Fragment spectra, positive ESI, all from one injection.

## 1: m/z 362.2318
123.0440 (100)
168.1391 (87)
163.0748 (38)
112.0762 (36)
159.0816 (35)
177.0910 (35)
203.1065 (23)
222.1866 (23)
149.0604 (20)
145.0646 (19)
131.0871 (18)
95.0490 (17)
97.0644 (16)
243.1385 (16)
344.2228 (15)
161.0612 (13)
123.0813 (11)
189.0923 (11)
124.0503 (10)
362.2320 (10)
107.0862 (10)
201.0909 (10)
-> Best ion formula, uncertain: C21H32NO4+. Estimated probability 0.52. Retention 315 s.
Peak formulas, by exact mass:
m/z 95.0490 C6H7O+
m/z 97.0644 C6H9O+
m/z 107.0862 C8H11+
m/z 112.0762 C6H10NO+
m/z 145.0646 C10H9O+
m/z 149.0604 C9H9O2+
m/z 159.0816 C11H11O+
m/z 168.1391 C10H18NO+
m/z 177.0910 C11H13O2+
m/z 189.0923 C12H13O2+
m/z 201.0909 C13H13O2+
m/z 203.1065 C13H15O2+
m/z 222.1866 C14H24NO+
m/z 243.1385 C16H19O2+
m/z 344.2228 C21H30NO3+ loss of H2O
m/z 362.2320 C21H32NO4+ (precursor)

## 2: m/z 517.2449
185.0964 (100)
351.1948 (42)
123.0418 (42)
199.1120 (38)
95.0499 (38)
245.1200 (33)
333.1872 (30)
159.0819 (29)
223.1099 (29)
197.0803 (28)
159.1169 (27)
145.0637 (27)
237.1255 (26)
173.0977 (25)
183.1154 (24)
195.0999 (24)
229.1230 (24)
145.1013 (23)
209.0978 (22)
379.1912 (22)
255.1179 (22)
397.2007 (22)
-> C28H37O9+; most likely C28H36O9 as [M+H]+. No structure assigned. A better scan would help confirm this. Estimated probability 0.90. Retention 320 s.
Peak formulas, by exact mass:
m/z 95.0499 C6H7O+
m/z 145.1013 C11H13+
m/z 159.0819 C11H11O+
m/z 159.1169 C12H15+
m/z 185.0964 C13H13O+
m/z 199.1120 C14H15O+
m/z 229.1230 C15H17O2+
m/z 333.1872 C23H25O2+
m/z 351.1948 C23H27O3+
m/z 379.1912 C24H27O4+
m/z 397.2007 C24H29O5+

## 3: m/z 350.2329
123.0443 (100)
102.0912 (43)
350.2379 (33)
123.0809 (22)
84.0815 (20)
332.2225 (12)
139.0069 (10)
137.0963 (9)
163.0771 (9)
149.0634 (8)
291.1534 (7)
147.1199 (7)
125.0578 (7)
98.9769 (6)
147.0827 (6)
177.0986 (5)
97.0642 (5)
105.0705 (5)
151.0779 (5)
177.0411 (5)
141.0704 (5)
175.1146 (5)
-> C20H32NO4+; most likely C20H31NO4 as [M+H]+. No structure assigned. Estimated probability 0.77. Retention 310 s.
Peak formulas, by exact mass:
m/z 84.0815 C5H10N+
m/z 97.0642 C6H9O+
m/z 102.0912 C5H12NO+
m/z 105.0705 C8H9+
m/z 137.0963 C9H13O+
m/z 141.0704 C11H9+
m/z 332.2225 C20H30NO3+ loss of H2O
m/z 350.2379 C20H32NO4+ (precursor)

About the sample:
Organism listed for the study: Homo sapiens
Instrument: maXis
Preparation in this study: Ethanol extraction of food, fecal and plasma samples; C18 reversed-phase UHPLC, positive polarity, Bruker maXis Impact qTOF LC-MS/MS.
Extract: ethanol
Method: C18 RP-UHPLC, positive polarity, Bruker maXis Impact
Dataset: CIAO C18-LC-MS/MS Positive Polarity
Repository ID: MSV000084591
